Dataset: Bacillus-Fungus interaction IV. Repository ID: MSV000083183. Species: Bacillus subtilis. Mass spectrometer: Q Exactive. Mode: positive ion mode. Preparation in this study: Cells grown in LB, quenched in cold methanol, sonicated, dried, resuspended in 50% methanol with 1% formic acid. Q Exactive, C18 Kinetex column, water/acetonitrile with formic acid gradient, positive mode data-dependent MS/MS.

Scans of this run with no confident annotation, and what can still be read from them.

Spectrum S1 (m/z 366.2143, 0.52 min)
[86.097, 12] <C5H12N+> | [110.071, 79] <C5H8N3+>
[136.076, 12] <C8H10NO+> | [166.061, 76] <C7H8N3O2+>
[178.134, 14] <C10H16N3+> | [203.103, 33] <C8H15N2O4+>
[223.156, 20] <C11H19N4O+> | [234.124, 47] <C12H16N3O2+>
[235.119, 21] <C11H15N4O2+> | [251.151, 100] <C12H19N4O2+>
Call: Tentatively CC(C)CC(N)C(=O)NC(Cc1cnc[nH]1)C(=O)N1CCCC1C(=O)O or a related isomer (C17H27N5O4, [M+H]+).
Ranked candidates for C17H27N5O4 [M+H]+: CC(C)CC(N)C(=O)NC(Cc1cnc[nH]1)C(=O)N1CCCC1C(=O)O (39%); CCC(C)C(N)C(=O)NC(Cc1cnc[nH]1)C(=O)N1CCCC1C(=O)O (17%); none of these (44%)

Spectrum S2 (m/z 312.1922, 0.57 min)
[98.060, 5] <C5H8NO+> | [110.071, 2]
[116.071, 19] <C5H10NO2+> | [126.055, 4]
[169.134, 36] <C9H17N2O+> | [197.129, 40] <C10H17N2O2+>
[213.124, 100] <C10H17N2O3+> | [215.140, 5] <C10H19N2O3+>
[312.193, 12] <precursor>
Call: Tentatively Val-pro-pro, CC(C)C(N)C(=O)N1CCCC1C(=O)N1CCCC1C(=O)O or a related isomer (C15H25N3O4, [M+H]+). Class: Polypeptides.
Ranked candidates for C15H25N3O4 [M+H]+: Val-pro-pro, CC(C)C(N)C(=O)N1CCCC1C(=O)N1CCCC1C(=O)O (64%); none of these (36%)

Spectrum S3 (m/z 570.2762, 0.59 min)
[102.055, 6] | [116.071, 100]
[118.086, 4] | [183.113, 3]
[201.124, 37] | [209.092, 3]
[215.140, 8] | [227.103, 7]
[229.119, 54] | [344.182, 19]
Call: By mass alone: 116.071 C5H10NO2+, 102.055 C4H8NO2+.

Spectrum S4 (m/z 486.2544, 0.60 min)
[86.097, 39] <C5H12N+> | [116.071, 5] <C5H10NO2+>
[131.118, 17] <C6H15N2O+> | [148.061, 4] <C5H10NO4+>
[208.097, 5] <C11H14NO3+> | [215.139, 6] <C10H19N2O3+>
[225.124, 6] <C11H17N2O3+> | [242.150, 12] <C11H20N3O3+>
[242.187, 4] <C12H24N3O2+> | [245.114, 100] <C10H17N2O5+>
Call: Best ion formula, uncertain: C21H36N5O8+.

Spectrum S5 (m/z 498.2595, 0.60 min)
[116.071, 7] <C5H10NO2+> | [127.087, 82] <C6H11N2O+>
[155.082, 86] <C7H11N2O2+> | [173.092, 11] <C7H13N2O3+>
[215.139, 28] <C10H19N2O3+> | [226.155, 5] <C11H20N3O2+>
[254.149, 6] | [255.134, 7] <C12H19N2O4+>
[270.110, 6] <C11H16N3O5+> | [272.161, 100] <C12H22N3O4+>
Call: Best ion formula, uncertain: C27H36N3O6+.

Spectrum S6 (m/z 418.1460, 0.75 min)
[84.045, 51] <C4H6NO+> | [86.097, 3]
[102.055, 100] <C4H8NO2+> | [114.055, 8] <C5H8NO2+>
[129.102, 4] <C6H13N2O+> | [130.050, 44] <C5H8NO3+>
[148.061, 60] <C5H10NO4+> | [241.082, 12] <C10H13N2O5+>
[259.093, 7] <C10H15N2O6+> | [271.092, 6] <C11H15N2O6+>
Call: C16H24N3O10+; most likely C16H23N3O10 as [M+H]+. No structure assigned.

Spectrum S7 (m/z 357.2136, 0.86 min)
[86.097, 100] <C5H12N+> | [132.102, 36] <C6H14NO2+>
[147.077, 40] <C5H11N2O3+> | [181.097, 36] <C9H13N2O2+>
[208.109, 29] <C10H14N3O2+> | [209.092, 33] <C10H13N2O3+>
[242.150, 28] <C11H20N3O3+> | [244.129, 100] <C10H18N3O4+>
[339.203, 40] <C16H27N4O4+> | [357.213, 28] <precursor>
Call: Tentatively Ile-Pro-Gln, CCC(C)C(N)C(=O)N1CCCC1C(=O)NC(CCC(N)=O)C(=O)O or a related isomer (C16H28N4O5, [M+H]+).
Ranked candidates for C16H28N4O5 [M+H]+: Ile-Pro-Gln, CCC(C)C(N)C(=O)N1CCCC1C(=O)NC(CCC(N)=O)C(=O)O (12%); Leu-Pro-Gln, CC(C)CC(N)C(=O)N1CCCC1C(=O)NC(CCC(N)=O)C(=O)O (12%); none of these (76%)

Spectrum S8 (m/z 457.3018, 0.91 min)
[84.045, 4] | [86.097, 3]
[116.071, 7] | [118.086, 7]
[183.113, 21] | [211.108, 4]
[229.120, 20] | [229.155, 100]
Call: Possibly a dimer of the ion at 229.155. Tentative formulas, best first: C22H41N4O6+ (100% of fragment height). By mass alone: 118.086 C5H12NO2+, 116.071 C5H10NO2+.

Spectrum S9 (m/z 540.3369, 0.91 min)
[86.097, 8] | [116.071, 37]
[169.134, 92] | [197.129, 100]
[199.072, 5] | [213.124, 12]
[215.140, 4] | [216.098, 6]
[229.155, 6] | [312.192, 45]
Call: By mass alone: 116.071 C5H10NO2+, 86.097 C5H12N+.

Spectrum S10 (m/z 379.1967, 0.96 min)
[86.097, 4] <C5H12N+> | [151.048, 9] <C5H8N2NaO2+>
[152.032, 7] <C5H7NNaO3+> | [169.059, 23] <C5H10N2NaO3+>
[248.101, 40] <C10H15N3NaO3+> | [266.111, 58] <C10H17N3NaO4+>
[282.143, 12] <C11H21N3NaO4+> | [343.175, 5]
[361.185, 8] <C16H26N4NaO4+> | [379.196, 100] <precursor>
Call: C16H28N4NaO5+; most likely C16H28N4O5 as [M+Na]+. No structure assigned.

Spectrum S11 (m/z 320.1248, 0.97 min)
[86.097, 7] <C5H12N+> | [88.039, 8] <C3H6NO2+>
[130.065, 26] <C9H8N+> | [132.081, 26] <C9H10N+>
[144.081, 44] <C10H10N+> | [159.092, 100] <C10H11N2+>
[170.060, 38] <C11H8NO+> | [261.088, 5] <C13H13N2O4+>
[297.077, 6] | [303.098, 75] <C15H15N2O5+>
Call: [M+H]+ of C15H17N3O5; probably Tryptophyl-Aspartate, NC(Cc1c[nH]c2ccccc12)C(=O)NC(CC(=O)O)C(=O)O or a near isomer. Class: Carboxylic acids and derivatives.
Ranked candidates for C15H17N3O5 [M+H]+: Tryptophyl-Aspartate, NC(Cc1c[nH]c2ccccc12)C(=O)NC(CC(=O)O)C(=O)O (70%); none of these (30%)

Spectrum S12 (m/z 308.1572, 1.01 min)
[84.045, 7] <C4H6NO+> | [86.097, 9] <C5H12N+>
[129.102, 11] <C6H13N2O+> | [138.053, 9] <C5H9NNaO2+>
[195.074, 58] <C7H12N2NaO3+> | [211.106, 15] <C8H16N2NaO3+>
[257.081, 9] | [285.076, 26]
[303.087, 8] | [308.159, 100] <precursor>
Call: C13H23N3NaO4+; most likely C13H23N3O4 as [M+Na]+. No structure assigned.

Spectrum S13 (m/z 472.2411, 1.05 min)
[84.045, 30] <C4H6NO+> | [102.055, 61] <C4H8NO2+>
[180.113, 48] <C9H14N3O+> | [181.097, 56] <C9H13N2O2+>
[183.113, 62] <C9H15N2O2+> | [208.108, 100] <C10H14N3O2+>
[209.092, 46] <C10H13N2O3+> | [229.119, 91] <C10H17N2O4+>
[338.135, 33] <C15H20N3O6+> | [454.230, 95] <C20H32N5O7+>
Call: C20H34N5O8+; most likely C20H33N5O8 as [M+H]+. No structure assigned.
Ranked candidates for C20H33N5O8 [M+H]+: CC(C)C(NC(=O)C(CCC(=O)O)NC(=O)C1CCCN1C(=O)C(N)CCC(N)=O)C(=O)O (in silico) (13%); CC(C)C(NC(=O)C(CCC(=O)O)NC(=O)C(CCC(N)=O)NC(=O)C1CCCN1)C(=O)O (in silico) (3%); none of these (84%)

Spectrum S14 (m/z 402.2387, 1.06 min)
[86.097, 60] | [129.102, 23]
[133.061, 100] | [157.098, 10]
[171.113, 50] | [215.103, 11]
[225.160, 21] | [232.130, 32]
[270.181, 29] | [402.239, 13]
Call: Tentative formulas, best first: C22H32N3O4+ (85% of fragment height). The first would be C22H31N3O4 as [M+H]+. Assuming C22H32N3O4+: peaks explained: 270.181 C13H24N3O3+, 232.130 C9H18N3O4+, 225.160 C12H21N2O2+, 215.103 C9H15N2O4+, 171.113 C8H15N2O2+, 157.098 C7H13N2O2+, 133.061 C4H9N2O3+, 129.102 C6H13N2O+, 86.097 C5H12N+.

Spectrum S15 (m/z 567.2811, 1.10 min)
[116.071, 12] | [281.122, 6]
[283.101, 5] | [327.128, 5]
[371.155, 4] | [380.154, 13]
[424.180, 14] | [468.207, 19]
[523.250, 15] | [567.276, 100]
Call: By mass alone: 116.071 C5H10NO2+.
